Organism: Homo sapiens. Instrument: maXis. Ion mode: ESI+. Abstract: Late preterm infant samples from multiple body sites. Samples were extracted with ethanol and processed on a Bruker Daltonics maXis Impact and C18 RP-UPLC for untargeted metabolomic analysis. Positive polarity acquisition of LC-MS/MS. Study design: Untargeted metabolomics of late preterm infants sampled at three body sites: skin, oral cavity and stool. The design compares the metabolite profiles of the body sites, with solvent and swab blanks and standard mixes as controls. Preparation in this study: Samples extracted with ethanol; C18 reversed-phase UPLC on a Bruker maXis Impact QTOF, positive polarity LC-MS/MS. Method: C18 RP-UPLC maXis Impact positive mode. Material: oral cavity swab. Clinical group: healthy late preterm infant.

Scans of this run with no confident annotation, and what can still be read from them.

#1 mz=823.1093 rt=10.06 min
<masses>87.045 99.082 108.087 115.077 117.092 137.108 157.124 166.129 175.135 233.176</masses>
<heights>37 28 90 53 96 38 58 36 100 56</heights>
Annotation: Low-mass fragments fit 137.108 C8H13N2+, 117.092 C6H13O2+, 99.082 C6H11O+.

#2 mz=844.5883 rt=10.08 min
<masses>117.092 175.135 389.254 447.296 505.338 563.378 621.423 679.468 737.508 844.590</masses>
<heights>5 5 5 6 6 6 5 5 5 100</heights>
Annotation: Low-mass fragments fit 117.092 C6H13O2+.

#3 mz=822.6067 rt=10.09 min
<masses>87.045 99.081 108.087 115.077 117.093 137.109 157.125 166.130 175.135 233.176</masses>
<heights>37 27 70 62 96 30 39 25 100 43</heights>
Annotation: Low-mass fragments fit 99.081 C6H11O+.

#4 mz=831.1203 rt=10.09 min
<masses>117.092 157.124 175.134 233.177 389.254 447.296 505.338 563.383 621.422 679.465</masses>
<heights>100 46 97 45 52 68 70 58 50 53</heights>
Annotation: Low-mass fragments fit 117.092 C6H13O2+.

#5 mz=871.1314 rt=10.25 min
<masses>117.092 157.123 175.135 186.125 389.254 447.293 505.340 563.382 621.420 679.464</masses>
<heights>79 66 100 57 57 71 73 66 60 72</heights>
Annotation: Low-mass fragments fit 157.123 C9H17O2+, 117.092 C6H13O2+.

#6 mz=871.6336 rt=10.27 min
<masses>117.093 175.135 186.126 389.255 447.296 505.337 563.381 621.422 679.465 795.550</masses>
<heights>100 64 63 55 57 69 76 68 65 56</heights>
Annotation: No confident match or formula.

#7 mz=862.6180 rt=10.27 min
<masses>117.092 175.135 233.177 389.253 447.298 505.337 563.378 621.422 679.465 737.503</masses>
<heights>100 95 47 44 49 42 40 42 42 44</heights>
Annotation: Low-mass fragments fit 117.092 C6H13O2+.

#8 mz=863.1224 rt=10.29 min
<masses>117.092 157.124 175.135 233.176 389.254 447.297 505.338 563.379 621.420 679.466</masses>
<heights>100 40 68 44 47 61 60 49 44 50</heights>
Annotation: Low-mass fragments fit 117.092 C6H13O2+.

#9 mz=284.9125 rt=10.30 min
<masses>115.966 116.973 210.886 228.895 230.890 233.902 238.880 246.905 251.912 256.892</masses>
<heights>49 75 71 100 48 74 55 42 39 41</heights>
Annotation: Likely inorganic or metal-containing ion.

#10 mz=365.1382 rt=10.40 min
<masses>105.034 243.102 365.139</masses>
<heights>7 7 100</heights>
<ann>"C7H5O+" "C15H15O3+ (loss of C7H6O2)" "C22H21O5+ precursor"</ann>
Annotation: Best ion formula, uncertain: C22H21O5+. This scan alone may not settle the call.

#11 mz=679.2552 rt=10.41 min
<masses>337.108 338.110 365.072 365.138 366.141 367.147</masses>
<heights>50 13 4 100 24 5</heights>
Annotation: Tentative formulas, best first: C33H43O15+ 0.17.

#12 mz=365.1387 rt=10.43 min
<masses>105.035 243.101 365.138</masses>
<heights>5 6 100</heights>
<ann>"" "C15H15O3+ (loss of C7H6O2)" "C22H21O5+ precursor"</ann>
Annotation: Best ion formula, uncertain: C22H21O5+. This scan alone may not settle the call.

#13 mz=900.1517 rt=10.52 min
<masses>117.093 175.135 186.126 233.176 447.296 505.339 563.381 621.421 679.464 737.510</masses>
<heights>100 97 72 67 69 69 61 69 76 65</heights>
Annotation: Unassigned.

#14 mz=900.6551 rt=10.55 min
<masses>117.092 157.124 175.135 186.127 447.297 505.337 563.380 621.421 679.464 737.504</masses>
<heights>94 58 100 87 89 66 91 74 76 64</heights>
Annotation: Low-mass fragments fit 117.092 C6H13O2+.

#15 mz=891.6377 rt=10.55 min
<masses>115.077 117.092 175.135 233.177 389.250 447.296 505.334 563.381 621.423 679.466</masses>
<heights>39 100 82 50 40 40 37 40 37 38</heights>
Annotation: Low-mass fragments fit 117.092 C6H13O2+.

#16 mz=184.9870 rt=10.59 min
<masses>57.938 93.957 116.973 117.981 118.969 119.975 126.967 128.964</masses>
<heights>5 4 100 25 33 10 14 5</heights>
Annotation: Likely inorganic or metal-containing ion.

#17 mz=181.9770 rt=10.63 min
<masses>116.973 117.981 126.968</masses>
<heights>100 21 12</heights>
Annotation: Likely inorganic or metal-containing ion.

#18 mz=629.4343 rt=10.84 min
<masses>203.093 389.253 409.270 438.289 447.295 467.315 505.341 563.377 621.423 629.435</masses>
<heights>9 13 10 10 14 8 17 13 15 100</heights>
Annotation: Not annotated.

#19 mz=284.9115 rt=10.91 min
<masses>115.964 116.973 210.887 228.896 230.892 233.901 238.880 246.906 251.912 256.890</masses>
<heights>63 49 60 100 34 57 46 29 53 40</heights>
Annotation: Likely inorganic or metal-containing ion.

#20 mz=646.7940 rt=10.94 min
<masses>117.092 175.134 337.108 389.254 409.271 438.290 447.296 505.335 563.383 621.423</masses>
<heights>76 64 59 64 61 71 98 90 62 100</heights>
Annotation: Low-mass fragments fit 117.092 C6H13O2+.

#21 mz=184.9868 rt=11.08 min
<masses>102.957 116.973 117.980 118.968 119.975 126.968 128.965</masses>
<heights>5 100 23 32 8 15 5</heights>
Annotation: Likely inorganic or metal-containing ion.

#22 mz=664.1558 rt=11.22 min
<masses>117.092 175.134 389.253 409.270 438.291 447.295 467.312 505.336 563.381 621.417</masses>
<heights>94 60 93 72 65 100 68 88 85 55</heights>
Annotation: Low-mass fragments fit 117.092 C6H13O2+.

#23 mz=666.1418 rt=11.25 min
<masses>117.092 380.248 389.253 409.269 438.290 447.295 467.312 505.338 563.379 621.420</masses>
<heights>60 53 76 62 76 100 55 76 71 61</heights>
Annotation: Low-mass fragments fit 117.092 C6H13O2+.

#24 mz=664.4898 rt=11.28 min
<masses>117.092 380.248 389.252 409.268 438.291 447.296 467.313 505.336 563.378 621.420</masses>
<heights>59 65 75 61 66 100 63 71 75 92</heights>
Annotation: No confident match or formula.

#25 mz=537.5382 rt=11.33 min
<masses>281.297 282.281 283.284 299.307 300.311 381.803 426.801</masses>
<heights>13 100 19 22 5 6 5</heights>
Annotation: Ion formula C34H69N2O2+; adduct and structure open.

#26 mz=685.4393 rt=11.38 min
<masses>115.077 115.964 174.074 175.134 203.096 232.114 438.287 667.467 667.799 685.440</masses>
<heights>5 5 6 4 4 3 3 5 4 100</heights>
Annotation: Best ion formula, uncertain: C42H63NaO4P+. Another ion of the same compound would help confirm this.

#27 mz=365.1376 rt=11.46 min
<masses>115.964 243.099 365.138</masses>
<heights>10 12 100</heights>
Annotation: Best ion formula, uncertain: C22H21O5+. This scan alone may not settle the call.

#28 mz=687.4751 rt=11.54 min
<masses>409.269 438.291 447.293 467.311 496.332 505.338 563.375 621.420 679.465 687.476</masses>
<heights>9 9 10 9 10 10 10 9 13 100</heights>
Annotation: Unassigned.

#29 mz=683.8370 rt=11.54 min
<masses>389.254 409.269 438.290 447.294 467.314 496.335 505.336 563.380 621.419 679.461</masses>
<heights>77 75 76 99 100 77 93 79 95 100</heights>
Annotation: No annotation.

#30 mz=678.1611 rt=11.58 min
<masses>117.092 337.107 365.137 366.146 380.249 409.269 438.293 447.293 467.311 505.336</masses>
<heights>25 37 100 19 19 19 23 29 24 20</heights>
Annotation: Unassigned.

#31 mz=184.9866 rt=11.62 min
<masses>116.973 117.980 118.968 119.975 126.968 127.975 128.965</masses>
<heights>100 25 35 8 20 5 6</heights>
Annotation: Likely inorganic or metal-containing ion.

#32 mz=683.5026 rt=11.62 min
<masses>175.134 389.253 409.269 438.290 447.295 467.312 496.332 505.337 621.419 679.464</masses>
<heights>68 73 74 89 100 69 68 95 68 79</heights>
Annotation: No confident match or formula.

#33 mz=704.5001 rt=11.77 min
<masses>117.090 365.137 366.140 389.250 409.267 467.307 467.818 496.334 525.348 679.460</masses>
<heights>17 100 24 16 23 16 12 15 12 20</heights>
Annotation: No confident match or formula.

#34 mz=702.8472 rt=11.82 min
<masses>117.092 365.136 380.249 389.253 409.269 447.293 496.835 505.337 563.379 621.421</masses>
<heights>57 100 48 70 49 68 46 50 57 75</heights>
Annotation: Low-mass fragments fit 117.092 C6H13O2+.
